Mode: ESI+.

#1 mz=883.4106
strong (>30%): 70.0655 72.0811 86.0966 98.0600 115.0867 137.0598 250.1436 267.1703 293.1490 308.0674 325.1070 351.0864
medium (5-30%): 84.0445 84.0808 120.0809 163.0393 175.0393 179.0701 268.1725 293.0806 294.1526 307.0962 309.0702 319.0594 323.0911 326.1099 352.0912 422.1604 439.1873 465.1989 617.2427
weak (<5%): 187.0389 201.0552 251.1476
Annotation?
Small ions: 115.0867 C5H11N2O+, 86.0966 C5H12N+, 84.0808 C5H10N+, 84.0445 C4H6NO+, 72.0811 C4H10N+, 70.0655 C4H8N+. Possible markers: 86.0966 (leucine or isoleucine immonium), 70.0655 (proline immonium). RT 220 s.

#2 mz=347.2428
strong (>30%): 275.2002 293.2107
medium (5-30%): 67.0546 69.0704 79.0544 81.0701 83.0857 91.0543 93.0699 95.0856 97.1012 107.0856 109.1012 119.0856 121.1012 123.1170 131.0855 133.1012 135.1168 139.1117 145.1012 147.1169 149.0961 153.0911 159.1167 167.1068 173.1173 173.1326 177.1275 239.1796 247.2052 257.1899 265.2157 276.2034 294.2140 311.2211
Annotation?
Likely formula C18H34O6 ([M+H]+, ion C18H35O6+). Likely class: Fatty Acyls. (p = 1.00). RT 220 s.
Ranked candidates for C18H34O6 [M+H]+: Phloionic acid, O=C(O)CCCCCCCC(O)C(O)CCCCCCCC(=O)O (0.30); other (0.70)
Assigned peaks: 311.2211: C18H31O4+; 293.2107: C18H29O3+; 275.2002: C18H27O2+; 265.2157: C17H29O2+; 257.1899: C18H25O+; 247.2052: C17H27O+; 177.1275: C12H17O+; 173.1326: C13H17+; 173.1173: C9H17O3+; 167.1068: C10H15O2+; 159.1167: C12H15+; 153.0911: C9H13O2+; 149.0961: C10H13O+; 147.1169: C11H15+; 145.1012: C11H13+; 139.1117: C9H15O+; 135.1168: C10H15+; 133.1012: C10H13+; 131.0855: C10H11+; 123.1170: C9H15+; 121.1012: C9H13+; 119.0856: C9H11+; 109.1012: C8H13+; 107.0856: C8H11+; 97.1012: C7H13+; 95.0856: C7H11+; 93.0699: C7H9+; 91.0543: C7H7+; 83.0857: C6H11+; 81.0701: C6H9+; 79.0544: C6H7+; 69.0704: C5H9+; 67.0546: C5H7+

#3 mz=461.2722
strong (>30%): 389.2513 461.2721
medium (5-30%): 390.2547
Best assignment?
[M+Na]+ of C21H42O9; a weak lead is CCCCCCOCCOCCOCCOCCOCCOCCOCCC(=O)O or something close to it. Likely class: Carboxylic acids and derivatives. (p = 0.51). RT 221 s.
Ranked candidates for C21H42O9 [M+Na]+: CCCCCCOCCOCCOCCOCCOCCOCCOCCC(=O)O (0.38); CC(O)COC(C)COC(C)COC(C)COC(C)COC(C)COCCC(=O)O (0.17); CC(O)COC(C)COC(C)COC(C)COC(C)COC(C)COC(C)C(=O)O (in silico) (0.03); other (0.42)

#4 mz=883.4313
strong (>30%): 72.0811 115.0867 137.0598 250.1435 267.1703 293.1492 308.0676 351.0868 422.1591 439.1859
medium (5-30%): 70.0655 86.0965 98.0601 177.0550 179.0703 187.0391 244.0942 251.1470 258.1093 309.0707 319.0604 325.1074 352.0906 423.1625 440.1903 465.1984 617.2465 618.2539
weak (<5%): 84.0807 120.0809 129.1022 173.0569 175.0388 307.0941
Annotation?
Small ions: 115.0867 C5H11N2O+, 86.0965 C5H12N+, 72.0811 C4H10N+, 70.0655 C4H8N+. Possible markers: 86.0965 (leucine or isoleucine immonium), 70.0655 (proline immonium). RT 221 s.

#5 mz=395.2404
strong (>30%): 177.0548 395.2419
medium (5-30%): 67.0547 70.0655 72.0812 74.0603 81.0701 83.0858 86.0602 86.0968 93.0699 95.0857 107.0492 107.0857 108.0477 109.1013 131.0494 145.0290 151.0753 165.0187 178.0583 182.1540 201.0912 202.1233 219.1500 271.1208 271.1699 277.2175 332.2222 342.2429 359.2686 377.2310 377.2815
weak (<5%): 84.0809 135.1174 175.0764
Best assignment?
Mass differences fit H2O to 377.2310. Small ions: 135.1174 C10H15+, 109.1013 C8H13+, 107.0857 C8H11+, 95.0857 C7H11+, 93.0699 C7H9+, 86.0968 C5H12N+, 86.0602 C4H8NO+, 84.0809 C5H10N+, 83.0858 C6H11+, 81.0701 C6H9+, 74.0603 C3H8NO+, 72.0812 C4H10N+, 70.0655 C4H8N+, 67.0547 C5H7+. Possible markers: 70.0655 (proline immonium). RT 222 s.

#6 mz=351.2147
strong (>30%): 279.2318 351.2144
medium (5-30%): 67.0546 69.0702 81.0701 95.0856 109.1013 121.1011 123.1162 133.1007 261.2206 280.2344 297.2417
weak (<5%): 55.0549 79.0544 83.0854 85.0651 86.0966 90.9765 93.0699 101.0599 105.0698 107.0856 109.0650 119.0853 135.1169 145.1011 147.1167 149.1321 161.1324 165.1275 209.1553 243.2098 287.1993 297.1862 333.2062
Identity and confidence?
Likely formula C18H32O5 ([M+Na]+, ion C18H32NaO5+). This scan alone may not settle the call. (p = 0.77). RT 222 s.
Assigned peaks: 351.2144: C18H32NaO5+ precursor; 287.1993: C17H28NaO2+; 165.1275: C11H17O+; 161.1324: C12H17+; 149.1321: C11H17+; 147.1167: C11H15+; 145.1011: C11H13+; 135.1169: C10H15+; 133.1007: C10H13+; 123.1162: C9H15+; 121.1011: C9H13+; 119.0853: C9H11+; 109.1013: C8H13+; 109.0650: C7H9O+; 107.0856: C8H11+; 105.0698: C8H9+; 101.0599: C5H9O2+; 95.0856: C7H11+; 93.0699: C7H9+; 85.0651: C5H9O+; 83.0854: C6H11+; 81.0701: C6H9+; 79.0544: C6H7+; 69.0702: C5H9+; 67.0546: C5H7+; 55.0549: C4H7+

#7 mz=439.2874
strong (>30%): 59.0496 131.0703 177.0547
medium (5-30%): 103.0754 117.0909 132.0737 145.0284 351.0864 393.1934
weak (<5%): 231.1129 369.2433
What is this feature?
Likely formula C21H42O9 ([M+H]+, ion C21H43O9+). (p = 0.86). RT 222 s.
Ranked candidates for C21H42O9 [M+H]+: CC(O)COC(C)COC(C)COC(C)COC(C)COC(C)COC(C)C(=O)O (in silico) (0.15); CC(O)COC(C)COC(C)COC(C)COC(C)COC(C)COCCC(=O)O (0.09); other (0.76)
Assigned peaks: 177.0547: C10H9O3+; 145.0284: C9H5O2+; 131.0703: C6H11O3+; 117.0909: C6H13O2+; 103.0754: C5H11O2+; 59.0496: C3H7O+

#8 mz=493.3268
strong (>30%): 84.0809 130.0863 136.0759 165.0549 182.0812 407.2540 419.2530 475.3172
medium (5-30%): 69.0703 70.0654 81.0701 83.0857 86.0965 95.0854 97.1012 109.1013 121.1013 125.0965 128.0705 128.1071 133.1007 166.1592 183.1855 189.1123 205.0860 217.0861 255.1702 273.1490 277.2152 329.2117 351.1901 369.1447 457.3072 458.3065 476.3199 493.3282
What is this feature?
Likely formula C27H44N2O6 ([M+H]+, ion C27H45N2O6+). (p = 0.77). RT 222 s.
Assigned peaks: 493.3282: C27H45N2O6+ precursor; 475.3172: C27H43N2O5+; 457.3072: C27H41N2O4+; 419.2530: C23H35N2O5+; 407.2540: C22H35N2O5+; 351.1901: C18H27N2O5+; 329.2117: C21H29O3+; 277.2152: C18H29O2+; 273.1490: C17H21O3+; 255.1702: C13H23N2O3+; 217.0861: C13H13O3+; 205.0860: C12H13O3+; 189.1123: C9H17O4+; 183.1855: C11H23N2+; 182.0812: C9H12NO3+; 166.1592: C11H20N+; 165.0549: C9H9O3+; 136.0759: C8H10NO+; 133.1007: C10H13+; 130.0863: C6H12NO2+; 128.1071: C7H14NO+; 128.0705: C6H10NO2+; 125.0965: C8H13O+; 121.1013: C9H13+; 109.1013: C8H13+; 97.1012: C7H13+; 95.0854: C7H11+; 86.0965: C5H12N+; 84.0809: C5H10N+; 83.0857: C6H11+; 81.0701: C6H9+; 70.0654: C4H8N+; 69.0703: C5H9+

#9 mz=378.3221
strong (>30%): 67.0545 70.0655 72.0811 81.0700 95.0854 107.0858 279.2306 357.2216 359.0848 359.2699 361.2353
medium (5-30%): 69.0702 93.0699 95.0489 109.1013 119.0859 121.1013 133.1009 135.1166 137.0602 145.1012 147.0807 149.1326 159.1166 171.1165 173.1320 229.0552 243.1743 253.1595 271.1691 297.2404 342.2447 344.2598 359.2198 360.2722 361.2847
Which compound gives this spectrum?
Ion formula probably C20H44NO5+. This scan alone may not settle the call. (p = 0.74). RT 224 s.
Assigned peaks: 297.2404: C18H33O3+; 279.2306: C18H31O2+; 173.1320: C13H17+; 171.1165: C13H15+; 159.1166: C12H15+; 149.1326: C11H17+; 147.0807: C10H11O+; 145.1012: C11H13+; 137.0602: C8H9O2+; 135.1166: C10H15+; 133.1009: C10H13+; 121.1013: C9H13+; 119.0859: C9H11+; 109.1013: C8H13+; 107.0858: C8H11+; 95.0854: C7H11+; 95.0489: C6H7O+; 93.0699: C7H9+; 81.0700: C6H9+; 69.0702: C5H9+; 67.0545: C5H7+

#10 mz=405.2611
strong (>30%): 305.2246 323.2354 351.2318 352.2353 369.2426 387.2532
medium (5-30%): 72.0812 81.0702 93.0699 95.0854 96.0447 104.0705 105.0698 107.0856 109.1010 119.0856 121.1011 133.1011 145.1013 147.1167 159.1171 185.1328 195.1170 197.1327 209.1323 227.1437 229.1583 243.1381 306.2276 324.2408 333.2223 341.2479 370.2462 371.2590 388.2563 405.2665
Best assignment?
Likely formula C24H36O5 ([M+H]+, ion C24H37O5+). (p = 0.94). RT 225 s.
Ranked candidates for C24H36O5 [M+H]+: 7beta-hydroxy-3,12-dioxo-5beta-cholan-24-oate, CC(CCC(=O)O)C1CCC2C3C(O)CC4CC(=O)CCC4(C)C3CC(=O)C12C (0.19); 3alpha-Hydroxy-1,7-dioxo-5beta-cholan-24-oic Acid, CC(CCC(=O)O)C1CCC2C3C(=O)CC4CC(O)CC(=O)C4(C)C3CCC12C (0.05); 6,7-diketolithocholic acid, CC(CCC(=O)O)C1CCC2C3C(=O)C(=O)C4CC(O)CCC4(C)C3CCC12C (0.05); 2beta,3beta-Dihydroxy-6-oxo-5alpha-chol-7-en-24-oic acid, CC(CCC(=O)O)C1CCC2C3=CC(=O)C4CC(O)C(O)CC4(C)C3CCC21C (0.03); other (0.68)
Assigned peaks: 405.2665: C24H37O5+ precursor; 387.2532: C24H35O4+; 369.2426: C24H33O3+; 351.2318: C24H31O2+; 341.2479: C23H33O2+; 333.2223: C24H29O+; 323.2354: C23H31O+; 305.2246: C23H29+; 243.1381: C16H19O2+; 229.1583: C16H21O+; 227.1437: C16H19O+; 209.1323: C16H17+; 197.1327: C15H17+; 195.1170: C15H15+; 185.1328: C14H17+; 159.1171: C12H15+; 147.1167: C11H15+; 145.1013: C11H13+; 133.1011: C10H13+; 121.1011: C9H13+; 119.0856: C9H11+; 109.1010: C8H13+; 107.0856: C8H11+; 105.0698: C8H9+; 95.0854: C7H11+; 93.0699: C7H9+; 81.0702: C6H9+

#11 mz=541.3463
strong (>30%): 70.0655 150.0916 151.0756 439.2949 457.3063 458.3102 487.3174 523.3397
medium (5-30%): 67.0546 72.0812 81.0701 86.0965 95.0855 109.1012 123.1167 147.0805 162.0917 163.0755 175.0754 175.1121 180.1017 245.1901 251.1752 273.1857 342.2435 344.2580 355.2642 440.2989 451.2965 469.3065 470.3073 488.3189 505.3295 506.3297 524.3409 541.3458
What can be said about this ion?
Ion formula probably C28H49N2O8+. (p = 0.59). RT 226 s.
Assigned peaks: 541.3458: C28H49N2O8+ precursor; 523.3397: C28H47N2O7+; 505.3295: C28H45N2O6+; 487.3174: C28H43N2O5+; 469.3065: C28H41N2O4+; 457.3063: C27H41N2O4+; 451.2965: C28H39N2O3+; 439.2949: C27H39N2O3+; 344.2580: C22H34NO2+; 273.1857: C18H25O2+; 251.1752: C14H23N2O2+; 245.1901: C17H25O+; 180.1017: C10H14NO2+; 175.1121: C12H15O+; 175.0754: C11H11O2+; 163.0755: C10H11O2+; 162.0917: C10H12NO+; 151.0756: C9H11O2+; 150.0916: C9H12NO+; 147.0805: C10H11O+; 123.1167: C9H15+; 109.1012: C8H13+; 95.0855: C7H11+; 86.0965: C5H12N+; 81.0701: C6H9+; 72.0812: C4H10N+; 70.0655: C4H8N+; 67.0546: C5H7+

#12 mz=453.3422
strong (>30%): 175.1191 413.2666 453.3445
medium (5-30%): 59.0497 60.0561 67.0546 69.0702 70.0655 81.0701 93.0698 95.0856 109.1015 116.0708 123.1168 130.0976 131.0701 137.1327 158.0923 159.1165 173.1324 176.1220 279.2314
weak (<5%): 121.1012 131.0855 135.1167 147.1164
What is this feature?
Ion formula probably C24H45N4O4+. The call may need more than this one scan. (p = 0.55). RT 226 s.
Assigned peaks: 453.3445: C24H45N4O4+ precursor; 279.2314: C18H31O2+; 175.1191: C6H15N4O2+; 173.1324: C13H17+; 159.1165: C12H15+; 158.0923: C6H12N3O2+; 147.1164: C11H15+; 137.1327: C10H17+; 135.1167: C10H15+; 131.0855: C10H11+; 131.0701: C6H11O3+; 130.0976: C5H12N3O+; 123.1168: C9H15+; 121.1012: C9H13+; 116.0708: C5H10NO2+; 109.1015: C8H13+; 95.0856: C7H11+; 93.0698: C7H9+; 81.0701: C6H9+; 70.0655: C4H8N+; 69.0702: C5H9+; 67.0546: C5H7+; 59.0497: C3H7O+

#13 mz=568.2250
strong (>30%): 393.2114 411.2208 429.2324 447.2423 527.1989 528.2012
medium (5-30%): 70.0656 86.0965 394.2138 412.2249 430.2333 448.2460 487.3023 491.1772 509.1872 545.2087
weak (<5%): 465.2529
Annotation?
Small ions: 86.0965 C5H12N+, 70.0656 C4H8N+. RT 226 s.

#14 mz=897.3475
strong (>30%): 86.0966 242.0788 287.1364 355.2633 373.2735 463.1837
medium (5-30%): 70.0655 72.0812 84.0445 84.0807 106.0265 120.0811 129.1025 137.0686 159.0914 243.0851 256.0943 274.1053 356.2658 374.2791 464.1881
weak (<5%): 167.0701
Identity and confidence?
Small ions: 159.0914 C10H11N2+, 86.0966 C5H12N+, 84.0807 C5H10N+, 84.0445 C4H6NO+, 72.0812 C4H10N+, 70.0655 C4H8N+. Possible markers: 86.0966 (leucine or isoleucine immonium), 70.0655 (proline immonium). RT 227 s.

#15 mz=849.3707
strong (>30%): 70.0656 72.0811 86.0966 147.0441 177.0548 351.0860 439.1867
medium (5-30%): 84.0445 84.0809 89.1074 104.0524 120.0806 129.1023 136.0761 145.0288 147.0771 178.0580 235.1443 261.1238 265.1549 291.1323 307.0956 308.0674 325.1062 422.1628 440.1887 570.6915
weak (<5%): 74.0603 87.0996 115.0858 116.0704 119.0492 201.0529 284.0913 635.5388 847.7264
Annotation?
Ion formula probably C47H53N4O11+. (p = 0.77). RT 228 s.
Assigned peaks: 439.1867: C24H27N2O6+; 308.0674: C16H10N3O4+; 307.0956: C19H15O4+; 291.1323: C15H19N2O4+; 284.0913: C16H14NO4+; 265.1549: C14H21N2O3+; 261.1238: C14H17N2O3+; 235.1443: C13H19N2O2+; 177.0548: C10H9O3+; 147.0771: C5H11N2O3+; 147.0441: C9H7O2+; 145.0288: C9H5O2+; 136.0761: C8H10NO+; 119.0492: C8H7O+; 116.0704: C5H10NO2+; 115.0858: C5H11N2O+; 89.1074: C4H13N2+; 86.0966: C5H12N+; 84.0809: C5H10N+; 84.0445: C4H6NO+; 74.0603: C3H8NO+; 72.0811: C4H10N+; 70.0656: C4H8N+

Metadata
Source: Mus musculus
MS platform: Q Exactive
Material: feces
Strain: C57BL/6N
Method: C18 UHPLC, Q Exactive, positive mode
Data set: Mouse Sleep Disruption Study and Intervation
